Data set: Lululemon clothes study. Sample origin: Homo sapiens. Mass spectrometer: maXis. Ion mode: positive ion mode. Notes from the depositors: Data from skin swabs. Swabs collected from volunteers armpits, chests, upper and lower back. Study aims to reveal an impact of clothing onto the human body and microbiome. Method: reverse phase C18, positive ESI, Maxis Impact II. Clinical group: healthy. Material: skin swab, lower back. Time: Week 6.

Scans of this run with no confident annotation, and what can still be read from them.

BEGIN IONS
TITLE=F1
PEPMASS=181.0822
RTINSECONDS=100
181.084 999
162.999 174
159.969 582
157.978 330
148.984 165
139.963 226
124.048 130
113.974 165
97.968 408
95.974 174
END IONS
Reads as inorganic or metal-containing ion. A better scan would help confirm this. Estimated probability 0.70.

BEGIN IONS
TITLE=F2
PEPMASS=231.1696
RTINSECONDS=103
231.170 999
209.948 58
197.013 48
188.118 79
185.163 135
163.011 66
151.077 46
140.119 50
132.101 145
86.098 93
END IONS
Ion formula probably C11H23N2O3+. A better scan would help confirm this.

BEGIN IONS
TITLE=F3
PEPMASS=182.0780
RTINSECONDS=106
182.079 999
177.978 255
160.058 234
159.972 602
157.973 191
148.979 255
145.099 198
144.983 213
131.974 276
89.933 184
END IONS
Ion formula probably C7H13NNaO3+. This ion alone may not settle the call. Some main peaks are unassigned, so the spectrum may be mixed.

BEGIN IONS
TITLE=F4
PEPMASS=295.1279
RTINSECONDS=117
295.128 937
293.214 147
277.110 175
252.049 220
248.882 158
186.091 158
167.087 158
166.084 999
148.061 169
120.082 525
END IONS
[M+H]+ of C14H18N2O5, probably Glutamylphenylalanine, NC(CCC(=O)NC(Cc1ccccc1)C(=O)O)C(=O)O. Likely class: Carboxylic acids and derivatives. Estimated probability 0.87.
Peak assignments: 120.082 = C8H10N+ phenylalanine immonium; 148.061 = C5H10NO4+; 186.091 = C12H12NO+; 295.128 = precursor
Possible structures for C14H18N2O5 [M+H]+ (probability): Glutamylphenylalanine, NC(CCC(=O)NC(Cc1ccccc1)C(=O)O)C(=O)O 0.87; 4-amino-4-[(1-carboxy-2-phenylethyl)carbamoyl]butanoic acid, NC(CCC(=O)O)C(=O)NC(Cc1ccccc1)C(=O)O 0.03; other 0.10

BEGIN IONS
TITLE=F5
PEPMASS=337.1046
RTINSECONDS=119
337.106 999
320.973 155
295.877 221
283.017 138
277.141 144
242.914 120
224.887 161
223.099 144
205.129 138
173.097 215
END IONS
Ion formula probably C18H18NaO5+. This ion alone may not settle the call.

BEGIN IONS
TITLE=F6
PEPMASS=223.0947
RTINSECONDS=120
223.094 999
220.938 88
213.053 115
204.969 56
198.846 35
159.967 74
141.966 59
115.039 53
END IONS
Ion formula probably C10H16NaO4+. A better scan would help confirm this.

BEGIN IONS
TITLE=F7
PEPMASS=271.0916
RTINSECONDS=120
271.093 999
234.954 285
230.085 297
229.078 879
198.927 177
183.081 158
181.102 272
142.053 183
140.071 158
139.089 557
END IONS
Ion formula probably C11H15N2O6+. A better scan would help confirm this. Some main peaks are unassigned, so the spectrum may be mixed.

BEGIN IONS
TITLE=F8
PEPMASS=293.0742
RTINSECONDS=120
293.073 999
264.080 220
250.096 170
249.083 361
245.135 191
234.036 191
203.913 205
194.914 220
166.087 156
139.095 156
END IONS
Ion formula probably C11H14N2NaO6+. This ion alone may not settle the call.

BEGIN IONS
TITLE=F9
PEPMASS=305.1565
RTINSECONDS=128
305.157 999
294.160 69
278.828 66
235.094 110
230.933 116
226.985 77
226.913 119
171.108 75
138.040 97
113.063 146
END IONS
Ion formula probably C12H26NaO7+. This ion alone may not settle the call.

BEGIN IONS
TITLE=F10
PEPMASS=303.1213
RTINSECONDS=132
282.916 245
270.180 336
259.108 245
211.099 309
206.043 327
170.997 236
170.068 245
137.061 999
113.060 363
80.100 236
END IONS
Ion formula probably C17H19O5+. A better scan would help confirm this. Some main peaks are unassigned, so the spectrum may be mixed.

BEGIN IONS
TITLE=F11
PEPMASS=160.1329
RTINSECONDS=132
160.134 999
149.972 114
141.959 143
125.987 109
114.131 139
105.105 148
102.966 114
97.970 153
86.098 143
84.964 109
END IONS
Ion formula probably C8H18NO2+.

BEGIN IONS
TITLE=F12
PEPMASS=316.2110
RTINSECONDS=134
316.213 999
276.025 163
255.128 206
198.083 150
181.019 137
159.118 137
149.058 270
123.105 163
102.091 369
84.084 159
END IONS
Ion formula probably C16H30NO5+. A better scan would help confirm this.

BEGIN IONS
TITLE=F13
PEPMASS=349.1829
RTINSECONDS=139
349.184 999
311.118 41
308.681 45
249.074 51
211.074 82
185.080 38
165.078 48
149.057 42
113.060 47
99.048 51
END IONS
Ion formula probably C14H30NaO8+. This ion alone may not settle the call.

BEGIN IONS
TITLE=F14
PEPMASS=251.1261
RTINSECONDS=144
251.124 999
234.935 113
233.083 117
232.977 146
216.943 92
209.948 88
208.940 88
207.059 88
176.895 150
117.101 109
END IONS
Ion formula probably C12H20NaO4+. A better scan would help confirm this.

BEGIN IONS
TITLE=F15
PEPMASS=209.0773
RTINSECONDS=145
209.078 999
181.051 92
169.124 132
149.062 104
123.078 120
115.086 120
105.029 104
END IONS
Composition C9H14NaO4+; not identified further. This ion alone may not settle the call.

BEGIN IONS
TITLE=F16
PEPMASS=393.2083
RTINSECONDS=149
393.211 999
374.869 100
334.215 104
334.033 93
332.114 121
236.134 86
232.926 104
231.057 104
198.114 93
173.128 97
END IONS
Ion formula probably C16H34NaO9+. This ion alone may not settle the call.

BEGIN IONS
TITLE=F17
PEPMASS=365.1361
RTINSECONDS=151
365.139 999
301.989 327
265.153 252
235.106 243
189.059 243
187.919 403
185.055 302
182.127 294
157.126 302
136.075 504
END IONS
Ion formula probably C20H22NaO5+. This ion alone may not settle the call. Some main peaks are unassigned, so the spectrum may be mixed.

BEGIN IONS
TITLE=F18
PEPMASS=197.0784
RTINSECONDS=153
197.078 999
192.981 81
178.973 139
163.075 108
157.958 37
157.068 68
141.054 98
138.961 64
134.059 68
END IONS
Ion formula probably C8H14NaO4+. A better scan would help confirm this.

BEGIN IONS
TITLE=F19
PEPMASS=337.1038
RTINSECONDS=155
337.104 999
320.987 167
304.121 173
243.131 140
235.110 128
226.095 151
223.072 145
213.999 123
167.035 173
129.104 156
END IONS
Ion formula probably C18H18NaO5+. This ion alone may not settle the call.

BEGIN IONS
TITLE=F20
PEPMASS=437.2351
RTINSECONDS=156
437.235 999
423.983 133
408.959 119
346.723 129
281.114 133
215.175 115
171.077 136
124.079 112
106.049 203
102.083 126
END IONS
Composition C18H38NaO10+; not identified further. This ion alone may not settle the call.

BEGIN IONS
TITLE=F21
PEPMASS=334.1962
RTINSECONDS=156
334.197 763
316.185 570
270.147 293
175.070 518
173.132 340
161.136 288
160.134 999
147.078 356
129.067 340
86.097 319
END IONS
C14H28N3O6+; most likely C14H27N3O6 as [M+H]+. No structure assigned. Likely class: Polypeptides. A better scan would help confirm this. Estimated probability 0.92.
Peak assignments: 86.097 = C5H12N+; 129.067 = C5H9N2O2+; 147.078 = C5H11N2O3+; 160.134 = C8H18NO2+; 173.132 = C13H17+; 175.070 = C6H11N2O4+; 270.147 = C12H20N3O4+; 316.185 = C14H26N3O5+; 334.197 = precursor
Possible structures for C14H27N3O6 [M+H]+ (probability): CCOC(=O)C(CC(C)C)NC(=O)C(CO)NC(=O)C(N)CO (in silico) 0.11; other 0.89

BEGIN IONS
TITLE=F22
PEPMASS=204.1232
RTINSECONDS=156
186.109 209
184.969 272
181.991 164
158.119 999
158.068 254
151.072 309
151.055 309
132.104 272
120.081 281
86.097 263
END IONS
Composition C9H18NO4+; not identified further.

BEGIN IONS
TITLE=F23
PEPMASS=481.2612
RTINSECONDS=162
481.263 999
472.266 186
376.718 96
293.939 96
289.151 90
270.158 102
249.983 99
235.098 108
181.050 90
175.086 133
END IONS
Ion formula probably C20H42NaO11+. This ion alone may not settle the call.

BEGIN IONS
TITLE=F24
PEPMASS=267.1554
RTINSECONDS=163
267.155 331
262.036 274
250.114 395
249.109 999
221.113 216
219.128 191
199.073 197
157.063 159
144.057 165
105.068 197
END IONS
Ion formula probably C15H23O4+. A better scan would help confirm this. Some main peaks are unassigned, so the spectrum may be mixed.

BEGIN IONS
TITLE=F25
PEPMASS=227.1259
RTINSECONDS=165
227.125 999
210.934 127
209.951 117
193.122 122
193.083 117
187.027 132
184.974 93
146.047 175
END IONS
Ion formula probably C10H20NaO4+. This ion alone may not settle the call.

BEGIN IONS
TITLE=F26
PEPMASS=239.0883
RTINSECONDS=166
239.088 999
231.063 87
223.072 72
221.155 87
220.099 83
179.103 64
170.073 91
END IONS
Ion formula probably C10H16NaO5+. This ion alone may not settle the call.

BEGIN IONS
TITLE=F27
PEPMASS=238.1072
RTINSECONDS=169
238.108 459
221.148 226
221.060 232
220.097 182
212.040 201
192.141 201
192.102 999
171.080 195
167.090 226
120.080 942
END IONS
C12H16NO4+; most likely C12H15NO4 as [M+H]+. No structure assigned.

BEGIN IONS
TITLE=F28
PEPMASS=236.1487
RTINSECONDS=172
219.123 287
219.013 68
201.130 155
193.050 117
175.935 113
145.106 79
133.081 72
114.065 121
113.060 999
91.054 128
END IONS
Composition C10H22NO5+; not identified further. A better scan would help confirm this. Estimated probability 0.97.
Peak assignments: 91.054 = C7H7+; 113.060 = C6H9O2+; 219.123 = C10H19O5+

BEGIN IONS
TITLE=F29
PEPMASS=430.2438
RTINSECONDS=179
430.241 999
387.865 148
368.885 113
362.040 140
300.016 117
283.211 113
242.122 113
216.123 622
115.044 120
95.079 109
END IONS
Ion formula probably C21H36NO8+. A better scan would help confirm this.

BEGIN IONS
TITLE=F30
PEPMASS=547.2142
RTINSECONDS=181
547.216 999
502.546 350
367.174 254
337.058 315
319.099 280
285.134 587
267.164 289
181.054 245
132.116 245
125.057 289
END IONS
Ion formula probably C26H36NaO11+. This ion alone may not settle the call.
